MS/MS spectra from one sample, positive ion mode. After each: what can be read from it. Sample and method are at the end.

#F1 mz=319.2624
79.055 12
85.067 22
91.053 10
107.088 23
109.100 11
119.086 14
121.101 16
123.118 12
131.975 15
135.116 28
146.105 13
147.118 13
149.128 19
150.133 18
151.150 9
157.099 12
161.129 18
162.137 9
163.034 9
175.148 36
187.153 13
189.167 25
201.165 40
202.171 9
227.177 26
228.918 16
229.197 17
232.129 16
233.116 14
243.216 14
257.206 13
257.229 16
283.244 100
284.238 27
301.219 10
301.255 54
Composition C21H35O2+; not identified further. Elutes at 277 s.

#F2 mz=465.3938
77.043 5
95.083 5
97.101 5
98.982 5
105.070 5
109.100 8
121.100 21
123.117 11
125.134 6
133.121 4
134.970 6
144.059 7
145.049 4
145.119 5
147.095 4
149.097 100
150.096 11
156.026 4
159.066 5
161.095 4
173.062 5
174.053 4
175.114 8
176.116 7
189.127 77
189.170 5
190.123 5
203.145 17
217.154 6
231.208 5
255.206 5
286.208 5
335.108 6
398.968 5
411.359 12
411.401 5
Tentative composition C29H53O4+. Elutes at 284 s.
Annotated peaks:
  97.101: C7H13+
  105.070: C8H9+
  123.117: C9H15+
  133.121: C7H17O2+
  145.049: C6H9O4+
  149.097: C10H13O+
  159.066: C7H11O4+
  189.127: C13H17O+

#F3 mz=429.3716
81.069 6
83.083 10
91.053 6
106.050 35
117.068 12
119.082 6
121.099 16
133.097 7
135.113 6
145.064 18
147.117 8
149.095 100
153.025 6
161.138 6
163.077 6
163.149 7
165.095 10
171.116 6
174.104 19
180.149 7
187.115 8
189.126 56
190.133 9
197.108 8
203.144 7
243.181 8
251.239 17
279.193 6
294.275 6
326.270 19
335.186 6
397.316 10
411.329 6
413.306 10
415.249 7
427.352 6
Small ions: 163.149 C12H19+, 147.117 C11H15+, 135.113 C5H15N2O2+, 133.097 C5H13N2O2+, 106.050 C3H8NO3+, 81.069 C6H9+. Elutes at 284 s.

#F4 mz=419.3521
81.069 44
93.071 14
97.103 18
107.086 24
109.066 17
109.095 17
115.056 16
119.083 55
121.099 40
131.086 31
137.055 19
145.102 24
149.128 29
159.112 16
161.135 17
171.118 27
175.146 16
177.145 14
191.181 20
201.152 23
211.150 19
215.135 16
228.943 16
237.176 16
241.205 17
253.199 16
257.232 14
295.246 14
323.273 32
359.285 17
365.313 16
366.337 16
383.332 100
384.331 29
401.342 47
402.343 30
Composition C27H47O3+; not identified further. Much of the strong signal is not assigned to this ion. Elutes at 305 s.

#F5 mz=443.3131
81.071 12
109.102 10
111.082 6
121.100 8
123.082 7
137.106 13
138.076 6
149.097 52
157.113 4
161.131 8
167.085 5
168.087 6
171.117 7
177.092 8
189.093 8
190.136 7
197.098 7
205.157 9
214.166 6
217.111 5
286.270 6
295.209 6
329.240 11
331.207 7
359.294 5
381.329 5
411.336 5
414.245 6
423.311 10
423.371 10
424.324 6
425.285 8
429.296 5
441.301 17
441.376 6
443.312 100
Tentative composition C26H44NaO4+. This ion alone may not settle the call. Elutes at 314 s.

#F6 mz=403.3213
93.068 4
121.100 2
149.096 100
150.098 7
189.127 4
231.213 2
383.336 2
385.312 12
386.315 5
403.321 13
Composition C26H43O3+; not identified further. This scan alone may not settle the call. Elutes at 314 s.
Annotated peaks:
  149.096: C10H13O+
  403.321: C26H43O3+ precursor
Possible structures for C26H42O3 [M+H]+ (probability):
  CC(=O)Oc1c(C)c(C)c2c(c1C)CCC(C)(CCCC(C)CCCC(C)C)O2 9%
  Cc1cc(C)c2c(c1C)OC(C)(CCCC(C)CCCC(C)CCC(=O)O)CC2 (in silico) 8%
  Cc1c(C)c2c(c(C)c1CC(=O)O)CCC(C)(CCCC(C)CCCC(C)C)O2 3%
  something else 80%

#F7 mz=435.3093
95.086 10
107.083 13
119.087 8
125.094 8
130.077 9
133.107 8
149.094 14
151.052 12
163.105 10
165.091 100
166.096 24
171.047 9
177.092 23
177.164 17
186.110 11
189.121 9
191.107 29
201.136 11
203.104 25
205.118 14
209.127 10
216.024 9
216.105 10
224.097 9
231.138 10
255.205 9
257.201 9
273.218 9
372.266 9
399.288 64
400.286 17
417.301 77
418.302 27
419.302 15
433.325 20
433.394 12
Precursor loses 2 H2O to 399.288. Small ions: 95.086 C7H11+. Elutes at 329 s.

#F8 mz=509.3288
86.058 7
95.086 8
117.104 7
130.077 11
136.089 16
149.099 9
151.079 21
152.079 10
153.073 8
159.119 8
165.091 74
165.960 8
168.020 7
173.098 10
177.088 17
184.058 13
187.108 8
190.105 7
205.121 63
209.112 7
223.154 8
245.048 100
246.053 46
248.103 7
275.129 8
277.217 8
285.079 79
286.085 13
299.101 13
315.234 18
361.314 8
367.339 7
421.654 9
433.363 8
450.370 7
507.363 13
Tentative composition C29H49O5S+. Elutes at 353 s.
Annotated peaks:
  95.086: C7H11+
  130.077: C10H10+•
  136.089: C9H12O+•
  149.099: C7H17OS+
  151.079: C6H15O2S+
  153.073: C9H13S+
  165.091: C10H13O2+
  223.154: C10H23O5+
  245.048: C10H13O5S+
  277.217: C18H29O2+
  285.079: C13H17O5S+
  315.234: C18H35O2S+
  361.314: C21H45O2S+

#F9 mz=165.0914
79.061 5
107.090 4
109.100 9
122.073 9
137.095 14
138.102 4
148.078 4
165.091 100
Composition C10H13O2+; not identified further. Elutes at 373 s.

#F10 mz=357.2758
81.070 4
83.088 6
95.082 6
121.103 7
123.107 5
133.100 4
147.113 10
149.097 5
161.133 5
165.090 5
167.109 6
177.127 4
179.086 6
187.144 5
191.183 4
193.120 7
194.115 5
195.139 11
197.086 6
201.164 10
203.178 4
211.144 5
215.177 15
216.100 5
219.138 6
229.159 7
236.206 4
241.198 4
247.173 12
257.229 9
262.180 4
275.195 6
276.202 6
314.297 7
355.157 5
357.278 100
Small ions: 149.097 C10H13O+, 147.113 C6H15N2O2+, 81.070 C6H9+. Elutes at 402 s.

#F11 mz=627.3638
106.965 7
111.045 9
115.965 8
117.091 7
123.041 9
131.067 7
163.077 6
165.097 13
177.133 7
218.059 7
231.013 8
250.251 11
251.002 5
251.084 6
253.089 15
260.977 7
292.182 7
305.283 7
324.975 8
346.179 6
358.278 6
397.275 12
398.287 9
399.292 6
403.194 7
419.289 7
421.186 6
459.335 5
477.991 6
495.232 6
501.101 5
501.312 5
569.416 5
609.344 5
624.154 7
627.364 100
Tentative composition C38H52NaO6+. This ion alone may not settle the call. Elutes at 407 s.

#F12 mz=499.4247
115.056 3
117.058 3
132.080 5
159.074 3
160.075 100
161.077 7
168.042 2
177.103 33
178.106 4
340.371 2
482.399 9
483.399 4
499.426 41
Likely N-behenoyl-5-hydroxytryptamide, CCCCCCCCCCCCCCCCCCCCCC(=O)NCCc1c[nH]c2ccc(O)cc12 or a close isomer (C32H54N2O2, [M+H]+). Elutes at 487 s.
Annotated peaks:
  132.080: C9H10N+
  160.075: C10H10NO+
  177.103: C10H13N2O+
  482.399: C32H52NO2+ (loss of NH3)
  499.426: C32H55N2O2+ precursor
Possible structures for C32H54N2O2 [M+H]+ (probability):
  N-behenoyl-5-hydroxytryptamide, CCCCCCCCCCCCCCCCCCCCCC(=O)NCCc1c[nH]c2ccc(O)cc12 86%
  something else 14%

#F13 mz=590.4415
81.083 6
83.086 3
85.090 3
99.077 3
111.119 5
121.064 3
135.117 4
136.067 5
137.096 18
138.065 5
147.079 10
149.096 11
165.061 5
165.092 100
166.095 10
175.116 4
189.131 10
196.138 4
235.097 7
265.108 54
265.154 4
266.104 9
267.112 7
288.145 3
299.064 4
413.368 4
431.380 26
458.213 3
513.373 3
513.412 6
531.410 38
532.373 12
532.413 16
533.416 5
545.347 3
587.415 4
C35H60NO6+; most likely C35H56O6 as [M+NH4]+. No structure assigned. Likely class: Prenol lipids. Elutes at 530 s.
Annotated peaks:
  135.117: C10H15+
  137.096: C9H13O+
  149.096: C10H13O+
  165.092: C10H13O2+
  235.097: C13H15O4+
  265.108: C14H17O5+
Possible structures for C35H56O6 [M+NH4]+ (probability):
  Cc1c(C)c2c(c(C)c1OC(=O)C1(C)COC(=O)OC1)CCC(C)(CCCC(C)CCCC(C)CCCC(C)C)O2 38%
  Cc1c(C)c2c(c(C)c1OC(=O)CCC(=O)O)CCC(C)(C(CC=O)CCC(C)CCCC(C)CCCC(C)C)O2 22%
  something else 40%

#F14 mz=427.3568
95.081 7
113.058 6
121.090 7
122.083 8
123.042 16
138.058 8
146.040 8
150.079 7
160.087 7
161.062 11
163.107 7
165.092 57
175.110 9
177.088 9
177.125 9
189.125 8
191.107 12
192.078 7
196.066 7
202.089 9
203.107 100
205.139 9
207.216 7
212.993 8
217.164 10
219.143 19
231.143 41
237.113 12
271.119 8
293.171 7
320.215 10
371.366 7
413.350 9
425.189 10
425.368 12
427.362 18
Tentative composition C29H47O2+. Elutes at 551 s.
Annotated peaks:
  165.092: C10H13O2+
  191.107: C12H15O2+
  203.107: C13H15O2+
  371.366: C27H47+ (loss of C2O2)
  427.362: C29H47O2+ precursor

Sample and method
Source: Homo sapiens
Acquired on: maXis
Extract: methanol-water (1:1)
Material: feces
Clinical group: liver cirrhosis
Method: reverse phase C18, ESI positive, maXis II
Title: twin study
MassIVE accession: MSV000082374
